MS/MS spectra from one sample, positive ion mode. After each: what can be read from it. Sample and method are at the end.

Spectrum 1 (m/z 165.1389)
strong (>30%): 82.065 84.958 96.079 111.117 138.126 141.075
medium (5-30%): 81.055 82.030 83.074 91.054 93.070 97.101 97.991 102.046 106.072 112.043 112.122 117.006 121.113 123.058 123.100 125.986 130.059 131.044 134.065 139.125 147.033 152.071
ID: Ion C10H17N2+, likely [M+H]+ of C10H16N2; structure open. It comes off at 3.3 min.
Peak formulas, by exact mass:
138.126: C9H16N+ (HCN lost)
111.117: C8H15+ (C2H2N2 lost)
97.101: C7H13+ (C3H4N2 lost)
96.079: C6H10N+ (C4H7N lost)
93.070: C7H9+ (C3H8N2 lost)
91.054: C7H7+ (C3H10N2 lost)
82.065: C5H8N+ (C5H9N lost)
Candidates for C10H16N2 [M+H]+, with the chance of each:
0.07 CC1CCN2CCC(C)C12C#N
0.06 C1=C(C2=NCCCC2)CCCN1
0.87 other

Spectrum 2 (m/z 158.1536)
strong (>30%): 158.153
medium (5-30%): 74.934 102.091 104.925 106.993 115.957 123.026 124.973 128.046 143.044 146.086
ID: Best ion formula, uncertain: C9H20NO+. A better scan would help confirm this. It comes off at 3.3 min.

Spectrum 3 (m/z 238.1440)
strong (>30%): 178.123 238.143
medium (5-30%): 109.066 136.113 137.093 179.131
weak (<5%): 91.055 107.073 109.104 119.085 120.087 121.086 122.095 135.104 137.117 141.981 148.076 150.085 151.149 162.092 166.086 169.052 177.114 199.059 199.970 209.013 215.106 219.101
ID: Ion C13H20NO3+, likely [M+H]+ of C13H19NO3; structure open. It comes off at 3.4 min.
Peak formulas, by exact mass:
238.143: C13H20NO3+ precursor
179.131: C11H17NO+•
178.123: C11H16NO+ (C2H4O2 lost)
148.076: C9H10NO+ (C4H10O2 lost)
136.113: C9H14N+
121.086: C5H13O3+
119.085: C9H11+

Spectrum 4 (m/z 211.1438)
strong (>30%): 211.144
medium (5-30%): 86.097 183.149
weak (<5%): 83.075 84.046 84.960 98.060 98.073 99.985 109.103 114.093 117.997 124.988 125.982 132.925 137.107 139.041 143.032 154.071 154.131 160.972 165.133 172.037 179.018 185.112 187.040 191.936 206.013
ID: Ion C11H19N2O2+, likely [M+H]+ of C11H18N2O2; structure open. Likely class: Carboxylic acids and derivatives. It comes off at 3.9 min.
Peak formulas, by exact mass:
211.144: C11H19N2O2+ precursor
183.149: C10H19N2O+ (CO lost)
137.107: C8H13N2+ (C3H6O2 lost)
98.060: C5H8NO+
86.097: C5H12N+
Candidates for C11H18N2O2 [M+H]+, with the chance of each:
0.08 Cyclo(proline-leucine), CC(C)CC1NC(=O)C2CCCN2C1=O
0.05 CCCCC1NC(=O)C2CCCN2C1=O
0.87 other

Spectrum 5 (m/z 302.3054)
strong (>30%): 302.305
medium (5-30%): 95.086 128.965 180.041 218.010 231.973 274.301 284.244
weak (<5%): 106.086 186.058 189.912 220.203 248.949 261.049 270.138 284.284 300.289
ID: Best ion formula, uncertain: C18H40NO2+. It comes off at 3.9 min.

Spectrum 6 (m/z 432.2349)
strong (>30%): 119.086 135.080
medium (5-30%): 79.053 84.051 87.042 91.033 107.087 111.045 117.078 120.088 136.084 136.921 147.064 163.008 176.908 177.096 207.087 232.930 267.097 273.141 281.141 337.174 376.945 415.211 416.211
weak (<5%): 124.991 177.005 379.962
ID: The ion is C24H34NO6+. A better scan would help confirm this. It comes off at 4.0 min.
Peak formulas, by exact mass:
415.211: C24H31O6+ (NH3 lost)
281.141: C18H19NO2+•
207.087: C8H15O6+
147.064: C6H11O4+
135.080: C9H11O+
119.086: C9H11+
111.045: C6H7O2+
79.053: C6H7+

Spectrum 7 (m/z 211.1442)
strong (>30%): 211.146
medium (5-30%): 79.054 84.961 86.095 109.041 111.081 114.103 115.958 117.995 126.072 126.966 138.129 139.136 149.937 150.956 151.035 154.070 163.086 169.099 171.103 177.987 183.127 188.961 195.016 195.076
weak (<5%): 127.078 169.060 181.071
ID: Small ions: 111.081 C7H11O+, 86.095 C5H12N+, 79.054 C6H7+. Commonly read as 86.095 (leucine or isoleucine immonium), though other structures fit. It comes off at 4.3 min.

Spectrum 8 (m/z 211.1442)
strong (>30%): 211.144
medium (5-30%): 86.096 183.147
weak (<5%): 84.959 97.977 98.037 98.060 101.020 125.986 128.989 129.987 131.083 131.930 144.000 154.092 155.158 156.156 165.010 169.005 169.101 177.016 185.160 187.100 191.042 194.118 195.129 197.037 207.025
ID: Ion C11H19N2O2+, likely [M+H]+ of C11H18N2O2; structure open. It comes off at 4.7 min.

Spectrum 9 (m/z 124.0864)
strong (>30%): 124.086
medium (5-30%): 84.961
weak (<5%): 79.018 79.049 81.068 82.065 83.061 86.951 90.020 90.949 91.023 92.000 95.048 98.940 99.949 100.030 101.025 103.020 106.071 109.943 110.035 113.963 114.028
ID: The ion is C6H10N3+. A better scan would help confirm this. It comes off at 5.2 min.

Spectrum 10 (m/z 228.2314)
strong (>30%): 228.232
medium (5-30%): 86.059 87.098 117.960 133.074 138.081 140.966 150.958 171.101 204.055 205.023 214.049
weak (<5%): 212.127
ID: Best ion formula, uncertain: C14H30NO+. A better scan would help confirm this. It comes off at 5.3 min.

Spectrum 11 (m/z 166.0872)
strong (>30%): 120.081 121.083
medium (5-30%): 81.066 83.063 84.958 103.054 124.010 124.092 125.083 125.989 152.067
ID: Ion C9H12NO2+, likely [M+H]+ of C9H11NO2; structure open. It comes off at 5.4 min.

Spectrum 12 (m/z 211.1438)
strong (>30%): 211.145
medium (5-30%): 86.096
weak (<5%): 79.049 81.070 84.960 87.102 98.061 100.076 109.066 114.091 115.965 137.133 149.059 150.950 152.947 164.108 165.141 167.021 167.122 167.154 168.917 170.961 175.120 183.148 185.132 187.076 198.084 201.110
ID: Ion C11H19N2O2+, likely [M+H]+ of C11H18N2O2; structure open. Likely class: Carboxylic acids and derivatives. It comes off at 5.4 min.
Peak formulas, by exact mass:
211.145: C11H19N2O2+ precursor
183.148: C10H19N2O+ (CO lost)
167.154: C10H19N2+ (CO2 lost)
164.108: C10H14NO+ (CH5NO lost)
137.133: C10H17+ (CH2N2O2 lost)
114.091: C6H12NO+ (C5H7NO lost)
100.076: C5H10NO+
86.096: C5H12N+
81.070: C6H9+

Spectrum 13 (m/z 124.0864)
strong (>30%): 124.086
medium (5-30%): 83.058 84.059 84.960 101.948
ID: The ion is C6H10N3+. A better scan would help confirm this. It comes off at 5.8 min.

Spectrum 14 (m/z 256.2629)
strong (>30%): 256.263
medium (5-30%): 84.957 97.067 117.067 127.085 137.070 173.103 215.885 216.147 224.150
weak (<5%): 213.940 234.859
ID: Best ion formula, uncertain: C16H34NO+. It comes off at 6.2 min.

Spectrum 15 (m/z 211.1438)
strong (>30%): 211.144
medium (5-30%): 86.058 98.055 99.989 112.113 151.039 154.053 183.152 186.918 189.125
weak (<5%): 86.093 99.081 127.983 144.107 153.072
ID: Best ion formula, uncertain: C11H19N2O2+. It comes off at 6.3 min.

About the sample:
Source given for the study: Homo sapiens
Mass spectrometer: maXis
Setting: aerobic
Method: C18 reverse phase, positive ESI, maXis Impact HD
Material: culture supernatant
Extract: SPE, 100% methanol elution
Medium: tryptic soy broth
Strain: Klebsiella oxytoca MIT 10-5248
Data set: HMP cultures full set
Keywords: bacteria, cultures, gut
